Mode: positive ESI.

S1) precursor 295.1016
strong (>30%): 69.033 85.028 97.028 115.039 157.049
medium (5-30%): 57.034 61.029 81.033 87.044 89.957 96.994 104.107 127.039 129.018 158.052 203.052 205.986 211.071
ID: Tentative composition C11H19O9+. Retention time: 1.4 min.
Assigned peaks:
- 57.034 = C3H5O+
- 61.029 = C2H5O2+
- 69.033 = C4H5O+
- 81.033 = C5H5O+
- 85.028 = C4H5O2+
- 87.044 = C4H7O2+
- 97.028 = C5H5O2+
- 115.039 = C5H7O3+
- 127.039 = C6H7O3+
- 129.018 = C5H5O4+
- 157.049 = C7H9O4+

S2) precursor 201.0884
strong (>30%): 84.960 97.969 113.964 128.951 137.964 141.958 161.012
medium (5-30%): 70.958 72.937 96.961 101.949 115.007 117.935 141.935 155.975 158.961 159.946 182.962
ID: Tentative composition C11H14NaO2+. Another ion of the same compound would help confirm this. Much of the strong signal is not assigned to this ion. Retention time: 1.0 min.

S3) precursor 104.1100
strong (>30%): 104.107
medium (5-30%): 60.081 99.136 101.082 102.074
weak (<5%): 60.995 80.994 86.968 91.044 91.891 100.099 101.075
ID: No confident match or formula. Retention time: 1.2 min.

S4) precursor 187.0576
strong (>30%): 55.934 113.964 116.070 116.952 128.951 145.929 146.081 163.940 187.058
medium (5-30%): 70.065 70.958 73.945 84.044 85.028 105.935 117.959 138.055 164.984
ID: By mass alone: 84.044 C4H6NO+. Retention time: 1.3 min.

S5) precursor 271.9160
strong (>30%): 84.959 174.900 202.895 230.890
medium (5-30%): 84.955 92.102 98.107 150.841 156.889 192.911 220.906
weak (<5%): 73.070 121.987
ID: Likely inorganic or metal-containing ion. Retention time: 1.0 min.

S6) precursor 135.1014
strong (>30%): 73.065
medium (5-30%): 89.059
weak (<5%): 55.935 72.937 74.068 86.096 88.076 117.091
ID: [M+H]+ of C6H14O3, probably 2-(2-Ethoxyethoxy)ethanol, CCOCCOCCO. Likely class: Organooxygen compounds. Retention time: 1.3 min.
Assigned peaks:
- 73.065 = C4H9O+ (*CCOCC)
- 89.059 = C4H9O2+
Candidates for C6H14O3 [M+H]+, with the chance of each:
- 2-(2-Ethoxyethoxy)ethanol, CCOCCOCCO, p=0.80
- something else, p=0.20

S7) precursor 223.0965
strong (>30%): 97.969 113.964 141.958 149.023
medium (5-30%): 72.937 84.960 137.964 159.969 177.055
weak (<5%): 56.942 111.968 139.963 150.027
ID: Ion formula C12H15O4+; adduct and structure open. Much of the strong signal is not assigned to this ion. Retention time: 1.0 min.

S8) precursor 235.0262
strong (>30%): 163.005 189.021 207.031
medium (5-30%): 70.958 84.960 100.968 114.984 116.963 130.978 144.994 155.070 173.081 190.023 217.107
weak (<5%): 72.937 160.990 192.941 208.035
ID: Likely metal adduct ion. Retention time: 0.9 min.

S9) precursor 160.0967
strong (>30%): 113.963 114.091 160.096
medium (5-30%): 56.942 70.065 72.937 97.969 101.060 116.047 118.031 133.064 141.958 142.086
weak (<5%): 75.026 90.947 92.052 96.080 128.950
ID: Likely formula C7H13NO3 ([M+H]+, ion C7H14NO3+). Retention time: 1.3 min.

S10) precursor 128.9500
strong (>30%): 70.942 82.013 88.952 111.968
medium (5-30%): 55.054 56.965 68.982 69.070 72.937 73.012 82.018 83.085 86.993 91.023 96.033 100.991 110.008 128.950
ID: No confident match or formula. Retention time: 1.0 min.

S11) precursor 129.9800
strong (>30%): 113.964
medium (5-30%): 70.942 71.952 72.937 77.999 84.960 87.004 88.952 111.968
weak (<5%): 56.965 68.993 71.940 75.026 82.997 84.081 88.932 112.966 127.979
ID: Likely inorganic or metal-containing ion. Retention time: 1.0 min.

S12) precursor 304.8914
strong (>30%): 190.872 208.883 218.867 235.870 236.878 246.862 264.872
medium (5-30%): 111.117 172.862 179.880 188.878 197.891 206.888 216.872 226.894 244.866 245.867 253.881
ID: Likely inorganic or metal-containing ion. Retention time: 0.9 min.

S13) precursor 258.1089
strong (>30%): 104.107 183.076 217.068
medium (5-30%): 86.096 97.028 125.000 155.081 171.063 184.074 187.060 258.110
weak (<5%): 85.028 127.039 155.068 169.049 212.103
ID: Neutral losses: C2H5NO2 to 183.076. By mass alone: 155.081 C7H11N2O2+, 104.107 C5H14NO+, 97.028 C5H5O2+, 86.096 C5H12N+. Retention time: 1.3 min.

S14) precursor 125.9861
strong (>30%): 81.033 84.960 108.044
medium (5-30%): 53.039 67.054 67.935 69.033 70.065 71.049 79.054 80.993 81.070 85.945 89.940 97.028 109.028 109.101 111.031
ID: Unassigned. Retention time: 1.3 min.

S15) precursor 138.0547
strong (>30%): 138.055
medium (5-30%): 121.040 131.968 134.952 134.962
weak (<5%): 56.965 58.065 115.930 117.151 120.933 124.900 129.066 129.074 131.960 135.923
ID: Tentative composition C7H8NO2+. May be an in-source fragment. Retention time: 1.2 min.

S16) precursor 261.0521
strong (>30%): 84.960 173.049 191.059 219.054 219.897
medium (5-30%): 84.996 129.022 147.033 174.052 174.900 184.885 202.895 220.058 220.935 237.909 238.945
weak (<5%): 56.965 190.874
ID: Ion formula C12H14KO4+; adduct and structure open. Another ion of the same compound would help confirm this. Much of the strong signal is not assigned to this ion. Retention time: 1.0 min.

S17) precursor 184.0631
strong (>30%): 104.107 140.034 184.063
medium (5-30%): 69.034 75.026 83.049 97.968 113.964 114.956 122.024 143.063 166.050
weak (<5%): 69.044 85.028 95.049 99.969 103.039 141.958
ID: [M+H]+ of C5H13NO4S; best candidate, uncertain: choline sulfate, C[N+](C)(C)CCOS(=O)(=O)[O-]. Retention time: 1.4 min.
Assigned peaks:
- 69.034 = C4H5O+
- 75.026 = C3H7S+
- 83.049 = C5H7O+
- 85.028 = C4H5O2+
- 103.039 = C4H7O3+
- 104.107 = C5H14NO+
- 184.063 = C5H14NO4S+ (precursor)
Candidates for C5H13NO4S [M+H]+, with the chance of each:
- choline sulfate, C[N+](C)(C)CCOS(=O)(=O)[O-], p=0.64
- something else, p=0.36

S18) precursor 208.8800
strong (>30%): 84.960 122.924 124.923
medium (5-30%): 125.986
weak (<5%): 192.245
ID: Likely inorganic or metal-containing ion. Retention time: 1.1 min.

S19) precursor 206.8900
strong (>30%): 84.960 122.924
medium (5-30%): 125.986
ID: Likely inorganic or metal-containing ion. Retention time: 1.0 min.

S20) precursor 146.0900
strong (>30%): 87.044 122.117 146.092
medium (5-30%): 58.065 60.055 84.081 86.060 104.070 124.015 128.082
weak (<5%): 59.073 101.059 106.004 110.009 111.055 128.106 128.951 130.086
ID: Unknown. Retention time: 1.1 min.

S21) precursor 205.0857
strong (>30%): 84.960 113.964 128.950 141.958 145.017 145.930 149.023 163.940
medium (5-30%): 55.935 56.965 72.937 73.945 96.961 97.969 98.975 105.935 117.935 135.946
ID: Tentative composition C12H13O3+. Much of the strong signal is not assigned to this ion. Retention time: 0.9 min.

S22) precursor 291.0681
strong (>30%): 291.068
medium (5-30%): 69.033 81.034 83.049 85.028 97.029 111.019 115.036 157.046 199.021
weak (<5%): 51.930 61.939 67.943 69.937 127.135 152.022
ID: Likely formula C9H16O9 ([M+Na]+, ion C9H16NaO9+). Retention time: 1.4 min.
Assigned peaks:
- 69.033 = C4H5O+
- 81.034 = C5H5O+
- 83.049 = C5H7O+
- 85.028 = C4H5O2+
- 97.029 = C5H5O2+
- 115.036 = C3H8NaO3+
- 199.021 = C6H8NaO6+
- 291.068 = C9H16NaO9+ (precursor)
Candidates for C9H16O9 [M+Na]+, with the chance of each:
- deamino-beta-neuraminic acid, O=C(O)C1(O)CC(O)C(O)C(C(O)C(O)CO)O1, p=0.30
- O=C(O)C1OC(OCC(O)CO)C(O)C(O)C1O (in silico), p=0.03
- something else, p=0.67

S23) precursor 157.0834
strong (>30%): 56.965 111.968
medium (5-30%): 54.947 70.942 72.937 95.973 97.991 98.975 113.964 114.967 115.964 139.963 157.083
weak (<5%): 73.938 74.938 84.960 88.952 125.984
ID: Tentative composition C6H14NaO3+. Another ion of the same compound would help confirm this. Much of the strong signal is not assigned to this ion. Retention time: 0.9 min.

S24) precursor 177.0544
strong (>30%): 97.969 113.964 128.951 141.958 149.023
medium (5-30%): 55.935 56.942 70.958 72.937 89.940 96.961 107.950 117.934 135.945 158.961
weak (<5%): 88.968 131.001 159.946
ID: Tentative composition C10H9O3+. Much of the strong signal is not assigned to this ion. Retention time: 1.0 min.

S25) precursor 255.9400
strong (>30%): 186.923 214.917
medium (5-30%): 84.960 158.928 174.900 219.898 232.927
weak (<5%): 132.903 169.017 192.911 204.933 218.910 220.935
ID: Likely inorganic or metal-containing ion. Retention time: 1.0 min.

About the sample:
Organisms in the study include: Bacteria, Fungi
MS platform: Q Exactive Plus
Study design: Thirty wood species were naturally inoculated, wetted and held at high humidity to study how wood extractive chemistry relates to microbial growth. Wood shavings and surface swab extracts were profiled by reverse phase LC-MS/MS.
Material: wood shavings extract
Extract: 50% methanol soak
Method: reverse phase LC-MS/MS, Q Exactive Plus
Data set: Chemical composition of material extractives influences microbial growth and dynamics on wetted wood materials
